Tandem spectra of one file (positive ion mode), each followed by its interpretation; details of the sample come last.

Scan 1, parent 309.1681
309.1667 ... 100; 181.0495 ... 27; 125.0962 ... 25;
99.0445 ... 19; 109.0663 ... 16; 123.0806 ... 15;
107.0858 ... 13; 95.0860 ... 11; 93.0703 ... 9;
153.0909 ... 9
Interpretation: Fragments with one fitting formula: 107.0858 C8H11+, 99.0445 C5H7O2+, 95.0860 C7H11+. Formula: undetermined. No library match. Observed at 157 s.

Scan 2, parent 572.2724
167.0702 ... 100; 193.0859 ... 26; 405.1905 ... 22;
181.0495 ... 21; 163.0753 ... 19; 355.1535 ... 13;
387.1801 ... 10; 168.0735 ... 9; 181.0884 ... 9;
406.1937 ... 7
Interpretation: Fragments: 405.1905 C22H29O7+, 193.0859 C11H13O3+, 167.0702 C9H11O3+. [M+NH4]+ of C27H38O12; a weak lead is Ssioriside, COc1cc(CC(CO)C(COC2OCC(O)C(O)C2O)Cc2cc(OC)c(O)c(OC)c2)cc(OC)c1O or something close to it. Observed at 160 s.
Ranked candidates for C27H38O12 [M+NH4]+: Ssioriside, COc1cc(CC(CO)C(COC2OCC(O)C(O)C2O)Cc2cc(OC)c(O)c(OC)c2)cc(OC)c1O (0.68) | not listed (0.32)

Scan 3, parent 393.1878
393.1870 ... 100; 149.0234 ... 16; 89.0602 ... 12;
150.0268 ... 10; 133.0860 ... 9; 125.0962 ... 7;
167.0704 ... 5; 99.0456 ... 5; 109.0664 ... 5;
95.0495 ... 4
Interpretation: Ion formula probably C19H30NaO7+. This scan alone may not settle the call. Observed at 161 s.

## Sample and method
Listed for the study as a whole: Homo sapiens, environmental samples
Instrument: Orbitrap (Q-Exactive)
Preparation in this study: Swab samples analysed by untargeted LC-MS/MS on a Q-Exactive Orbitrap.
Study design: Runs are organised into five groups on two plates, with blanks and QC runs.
This injection: material: swab
